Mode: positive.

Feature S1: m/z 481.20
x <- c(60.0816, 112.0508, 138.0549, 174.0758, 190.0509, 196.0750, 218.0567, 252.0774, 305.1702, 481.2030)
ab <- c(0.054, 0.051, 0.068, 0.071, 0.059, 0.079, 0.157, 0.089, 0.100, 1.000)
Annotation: Low-mass fragments fit 112.0508 C4H6N3O+, 60.0816 C3H10N+. No confident formula. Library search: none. It comes off at 3.0 min.

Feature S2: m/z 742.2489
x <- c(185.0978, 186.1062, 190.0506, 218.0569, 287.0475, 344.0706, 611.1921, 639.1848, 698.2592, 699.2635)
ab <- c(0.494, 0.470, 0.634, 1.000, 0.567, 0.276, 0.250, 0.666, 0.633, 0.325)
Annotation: No confident formula. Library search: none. It comes off at 3.0 min.

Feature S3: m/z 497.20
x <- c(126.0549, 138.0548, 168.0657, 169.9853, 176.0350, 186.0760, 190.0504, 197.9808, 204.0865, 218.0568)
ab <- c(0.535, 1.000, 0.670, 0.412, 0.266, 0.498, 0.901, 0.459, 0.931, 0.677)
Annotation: No confident formula. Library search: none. It comes off at 3.0 min.

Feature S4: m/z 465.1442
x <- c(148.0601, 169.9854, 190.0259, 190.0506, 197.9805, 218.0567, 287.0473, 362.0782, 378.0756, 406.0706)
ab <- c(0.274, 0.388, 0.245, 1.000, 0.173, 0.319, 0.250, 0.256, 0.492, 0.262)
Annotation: No confident formula. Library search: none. It comes off at 3.0 min.

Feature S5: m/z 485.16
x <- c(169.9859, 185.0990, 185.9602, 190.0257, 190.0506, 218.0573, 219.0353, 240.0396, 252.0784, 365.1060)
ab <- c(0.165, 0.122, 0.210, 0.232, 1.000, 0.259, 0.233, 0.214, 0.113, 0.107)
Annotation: No confident formula. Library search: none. It comes off at 3.1 min.

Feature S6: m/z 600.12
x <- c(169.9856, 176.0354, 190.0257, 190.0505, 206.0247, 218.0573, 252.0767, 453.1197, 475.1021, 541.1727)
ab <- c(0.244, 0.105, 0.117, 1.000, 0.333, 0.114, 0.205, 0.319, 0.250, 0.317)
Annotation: No confident formula. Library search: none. It comes off at 3.2 min.

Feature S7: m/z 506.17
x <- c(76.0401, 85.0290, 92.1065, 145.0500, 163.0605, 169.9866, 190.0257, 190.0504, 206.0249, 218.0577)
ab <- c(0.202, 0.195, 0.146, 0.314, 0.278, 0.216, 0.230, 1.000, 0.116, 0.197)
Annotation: Low-mass fragments fit 145.0500 C6H9O4+, 85.0290 C4H5O2+, 76.0401 C2H6NO2+. No confident formula. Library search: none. It comes off at 3.2 min.

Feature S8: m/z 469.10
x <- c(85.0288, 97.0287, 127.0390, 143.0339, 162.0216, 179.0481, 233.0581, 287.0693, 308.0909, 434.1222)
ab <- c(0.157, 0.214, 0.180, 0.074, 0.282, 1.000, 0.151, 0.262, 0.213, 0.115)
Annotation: Low-mass fragments fit 127.0390 C6H7O3+, 97.0287 C5H5O2+, 85.0288 C4H5O2+. No confident formula. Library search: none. It comes off at 3.9 min.

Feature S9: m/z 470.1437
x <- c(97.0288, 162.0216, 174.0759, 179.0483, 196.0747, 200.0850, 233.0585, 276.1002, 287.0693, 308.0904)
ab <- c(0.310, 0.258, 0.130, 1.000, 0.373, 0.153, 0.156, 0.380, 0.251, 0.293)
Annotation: Low-mass fragments fit 97.0288 C5H5O2+. No confident formula. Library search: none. It comes off at 3.9 min.

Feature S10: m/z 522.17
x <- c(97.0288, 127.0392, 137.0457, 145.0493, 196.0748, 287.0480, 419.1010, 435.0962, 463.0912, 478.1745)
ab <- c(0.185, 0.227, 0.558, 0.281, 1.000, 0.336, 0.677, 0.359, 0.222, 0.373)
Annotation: Low-mass fragments fit 127.0392 C6H7O3+, 97.0288 C5H5O2+. No confident formula. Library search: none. It comes off at 4.0 min.

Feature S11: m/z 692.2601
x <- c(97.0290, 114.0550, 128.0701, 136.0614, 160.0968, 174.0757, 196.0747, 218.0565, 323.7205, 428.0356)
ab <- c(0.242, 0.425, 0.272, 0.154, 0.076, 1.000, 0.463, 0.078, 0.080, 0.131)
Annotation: Low-mass fragments fit 114.0550 C5H8NO2+, 97.0290 C5H5O2+. No confident formula. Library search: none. It comes off at 4.0 min.

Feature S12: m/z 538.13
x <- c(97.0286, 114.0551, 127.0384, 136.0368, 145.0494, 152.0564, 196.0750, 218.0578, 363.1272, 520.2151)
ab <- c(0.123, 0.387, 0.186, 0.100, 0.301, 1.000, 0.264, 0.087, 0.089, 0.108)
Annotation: Low-mass fragments fit 114.0551 C5H8NO2+, 97.0286 C5H5O2+. No confident formula. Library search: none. It comes off at 4.0 min.

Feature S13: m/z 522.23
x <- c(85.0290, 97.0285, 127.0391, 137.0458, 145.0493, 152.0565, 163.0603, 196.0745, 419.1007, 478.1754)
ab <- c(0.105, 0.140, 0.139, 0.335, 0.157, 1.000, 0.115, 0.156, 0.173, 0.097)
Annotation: Low-mass fragments fit 127.0391 C6H7O3+, 97.0285 C5H5O2+, 85.0290 C4H5O2+. No confident formula. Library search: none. It comes off at 4.0 min.

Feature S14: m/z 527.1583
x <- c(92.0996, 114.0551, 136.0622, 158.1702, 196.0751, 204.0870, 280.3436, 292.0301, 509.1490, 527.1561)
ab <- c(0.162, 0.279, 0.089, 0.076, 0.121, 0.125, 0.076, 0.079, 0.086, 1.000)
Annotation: Low-mass fragments fit 136.0622 C5H6N5+, 114.0551 C5H8NO2+. Commonly read as 136.0622 (protonated adenine), though other structures fit. No confident formula. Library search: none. It comes off at 4.0 min.

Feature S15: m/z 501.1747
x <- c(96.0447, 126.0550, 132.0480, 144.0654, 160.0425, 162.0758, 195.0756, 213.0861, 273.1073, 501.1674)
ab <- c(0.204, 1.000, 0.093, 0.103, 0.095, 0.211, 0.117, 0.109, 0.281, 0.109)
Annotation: Low-mass fragments fit 144.0654 C6H10NO3+, 126.0550 C6H8NO2+, 96.0447 C5H6NO+. No confident formula. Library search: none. It comes off at 4.0 min.

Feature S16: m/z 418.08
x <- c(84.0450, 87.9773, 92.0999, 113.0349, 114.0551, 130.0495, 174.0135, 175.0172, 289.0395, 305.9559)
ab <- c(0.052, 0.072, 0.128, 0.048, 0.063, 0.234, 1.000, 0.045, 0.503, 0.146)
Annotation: Low-mass fragments fit 114.0551 C5H8NO2+, 84.0450 C4H6NO+. No confident formula. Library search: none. It comes off at 4.1 min.

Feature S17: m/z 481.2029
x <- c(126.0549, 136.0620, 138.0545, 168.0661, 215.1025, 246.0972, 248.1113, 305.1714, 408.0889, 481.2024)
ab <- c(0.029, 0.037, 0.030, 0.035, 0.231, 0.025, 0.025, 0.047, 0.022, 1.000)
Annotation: Low-mass fragments fit 168.0661 C8H10NO3+, 136.0620 C5H6N5+. Commonly read as 136.0620 (protonated adenine), though other structures fit. No confident formula. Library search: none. It comes off at 4.2 min.

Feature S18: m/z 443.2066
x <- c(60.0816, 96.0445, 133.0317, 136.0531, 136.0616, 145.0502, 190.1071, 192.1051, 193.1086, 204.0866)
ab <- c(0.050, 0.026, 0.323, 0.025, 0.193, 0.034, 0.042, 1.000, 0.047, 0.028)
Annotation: No confident formula. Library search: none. It comes off at 4.3 min.

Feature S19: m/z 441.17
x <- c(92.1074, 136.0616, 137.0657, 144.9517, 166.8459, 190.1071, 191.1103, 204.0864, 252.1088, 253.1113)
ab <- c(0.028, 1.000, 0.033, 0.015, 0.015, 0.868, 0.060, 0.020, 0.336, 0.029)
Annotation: No confident formula. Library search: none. It comes off at 4.4 min.

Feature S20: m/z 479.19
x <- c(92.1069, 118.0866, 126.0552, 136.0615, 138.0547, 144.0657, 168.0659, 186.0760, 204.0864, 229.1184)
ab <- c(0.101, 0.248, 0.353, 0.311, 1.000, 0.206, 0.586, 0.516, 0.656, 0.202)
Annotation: Low-mass fragments fit 168.0659 C8H10NO3+, 144.0657 C6H10NO3+, 126.0552 C6H8NO2+, 118.0866 C5H12NO2+. No confident formula. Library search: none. It comes off at 4.4 min.

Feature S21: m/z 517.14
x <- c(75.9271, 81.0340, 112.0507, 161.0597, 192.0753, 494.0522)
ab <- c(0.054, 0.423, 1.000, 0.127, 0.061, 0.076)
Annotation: Low-mass fragments fit 112.0507 C4H6N3O+, 81.0340 C5H5O+. No confident formula. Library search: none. It comes off at 4.7 min.

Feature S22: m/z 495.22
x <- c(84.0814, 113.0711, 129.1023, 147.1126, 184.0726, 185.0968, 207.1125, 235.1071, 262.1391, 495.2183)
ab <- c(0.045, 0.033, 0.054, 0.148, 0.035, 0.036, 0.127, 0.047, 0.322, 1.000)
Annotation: Low-mass fragments fit 147.1126 C6H15N2O2+, 129.1023 C6H13N2O+, 113.0711 C5H9N2O+, 84.0814 C5H10N+. No confident formula. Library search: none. It comes off at 5.2 min.

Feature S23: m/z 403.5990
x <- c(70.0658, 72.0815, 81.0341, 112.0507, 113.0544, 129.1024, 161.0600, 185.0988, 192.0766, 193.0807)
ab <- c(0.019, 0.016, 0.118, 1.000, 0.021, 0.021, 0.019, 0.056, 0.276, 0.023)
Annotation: Low-mass fragments fit 112.0507 C4H6N3O+, 81.0341 C5H5O+. No confident formula. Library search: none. It comes off at 5.4 min.

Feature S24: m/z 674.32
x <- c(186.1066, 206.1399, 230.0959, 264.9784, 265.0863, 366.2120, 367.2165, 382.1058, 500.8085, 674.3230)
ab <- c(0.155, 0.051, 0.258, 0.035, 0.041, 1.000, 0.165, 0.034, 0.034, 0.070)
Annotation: No confident formula. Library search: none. It comes off at 5.4 min.

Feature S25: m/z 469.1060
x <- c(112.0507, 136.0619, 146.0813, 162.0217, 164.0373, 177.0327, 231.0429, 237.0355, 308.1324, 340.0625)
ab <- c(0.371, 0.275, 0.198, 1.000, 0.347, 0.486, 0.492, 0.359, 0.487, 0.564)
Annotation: Low-mass fragments fit 146.0813 C6H12NO3+, 136.0619 C5H6N5+, 112.0507 C4H6N3O+. Commonly read as 136.0619 (protonated adenine), though other structures fit. No confident formula. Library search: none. It comes off at 5.4 min.

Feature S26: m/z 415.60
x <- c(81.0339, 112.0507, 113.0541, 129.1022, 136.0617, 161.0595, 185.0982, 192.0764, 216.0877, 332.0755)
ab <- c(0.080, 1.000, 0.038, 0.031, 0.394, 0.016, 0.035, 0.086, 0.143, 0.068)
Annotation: Low-mass fragments fit 112.0507 C4H6N3O+, 81.0339 C5H5O+. No confident formula. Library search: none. It comes off at 5.4 min.

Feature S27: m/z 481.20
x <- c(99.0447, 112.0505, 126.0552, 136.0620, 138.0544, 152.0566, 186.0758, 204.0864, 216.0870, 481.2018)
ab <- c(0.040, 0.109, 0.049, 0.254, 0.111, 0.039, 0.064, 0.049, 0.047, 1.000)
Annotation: Low-mass fragments fit 136.0620 C5H6N5+, 126.0552 C6H8NO2+, 112.0505 C4H6N3O+, 99.0447 C5H7O2+. Commonly read as 136.0620 (protonated adenine), though other structures fit. No confident formula. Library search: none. It comes off at 5.5 min.

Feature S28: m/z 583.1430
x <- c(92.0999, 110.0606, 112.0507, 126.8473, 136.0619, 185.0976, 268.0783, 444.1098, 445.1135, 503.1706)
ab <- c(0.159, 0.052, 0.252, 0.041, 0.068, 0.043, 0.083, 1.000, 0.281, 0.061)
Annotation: Low-mass fragments fit 136.0619 C5H6N5+, 112.0507 C4H6N3O+, 110.0606 C6H8NO+. No confident formula. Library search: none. It comes off at 5.5 min.

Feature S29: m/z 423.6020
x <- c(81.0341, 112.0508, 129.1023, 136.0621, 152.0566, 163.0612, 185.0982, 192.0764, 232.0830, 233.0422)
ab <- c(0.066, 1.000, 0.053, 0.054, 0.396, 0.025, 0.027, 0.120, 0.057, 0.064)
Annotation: Low-mass fragments fit 136.0621 C5H6N5+, 129.1023 C6H13N2O+, 112.0508 C4H6N3O+, 81.0341 C5H5O+. No confident formula. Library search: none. It comes off at 5.5 min.

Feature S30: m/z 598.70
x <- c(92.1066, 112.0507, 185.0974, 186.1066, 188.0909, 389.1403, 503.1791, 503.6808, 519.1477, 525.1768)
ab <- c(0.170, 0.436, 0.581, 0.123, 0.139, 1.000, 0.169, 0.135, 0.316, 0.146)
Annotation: Low-mass fragments fit 112.0507 C4H6N3O+. No confident formula. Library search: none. It comes off at 5.5 min.

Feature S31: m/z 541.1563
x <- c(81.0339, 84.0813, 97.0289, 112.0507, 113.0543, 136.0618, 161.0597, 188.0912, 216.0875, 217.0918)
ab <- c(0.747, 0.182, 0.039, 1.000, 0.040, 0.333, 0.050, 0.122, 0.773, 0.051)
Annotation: Low-mass fragments fit 112.0507 C4H6N3O+, 84.0813 C5H10N+, 81.0339 C5H5O+. Commonly read as 84.0813 (lysine or pipecolate immonium), though other structures fit. No confident formula. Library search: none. It comes off at 5.5 min.

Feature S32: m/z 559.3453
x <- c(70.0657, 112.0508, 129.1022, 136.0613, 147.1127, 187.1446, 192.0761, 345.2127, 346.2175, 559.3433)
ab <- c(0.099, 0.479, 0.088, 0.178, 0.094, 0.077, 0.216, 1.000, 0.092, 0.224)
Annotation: Low-mass fragments fit 147.1127 C6H15N2O2+, 112.0508 C4H6N3O+, 70.0657 C4H8N+. No confident formula. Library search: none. It comes off at 5.5 min.

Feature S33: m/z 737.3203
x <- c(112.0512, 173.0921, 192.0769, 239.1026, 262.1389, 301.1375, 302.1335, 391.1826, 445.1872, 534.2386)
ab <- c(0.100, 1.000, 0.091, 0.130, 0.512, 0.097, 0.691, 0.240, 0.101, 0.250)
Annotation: Low-mass fragments fit 173.0921 C7H13N2O3+, 112.0512 C4H6N3O+. No confident formula. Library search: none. It comes off at 5.6 min.

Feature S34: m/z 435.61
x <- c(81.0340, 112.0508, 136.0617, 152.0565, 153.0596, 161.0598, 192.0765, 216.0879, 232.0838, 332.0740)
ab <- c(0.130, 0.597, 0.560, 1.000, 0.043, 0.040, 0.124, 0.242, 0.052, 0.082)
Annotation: Low-mass fragments fit 112.0508 C4H6N3O+, 81.0340 C5H5O+. No confident formula. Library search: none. It comes off at 5.6 min.

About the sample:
Source: Theonella swinhoei
Acquired on: Q Exactive
Preparation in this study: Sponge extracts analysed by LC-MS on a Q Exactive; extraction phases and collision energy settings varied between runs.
Material: sponge tissue
Project: Theonella swinhoei (white chemotype)
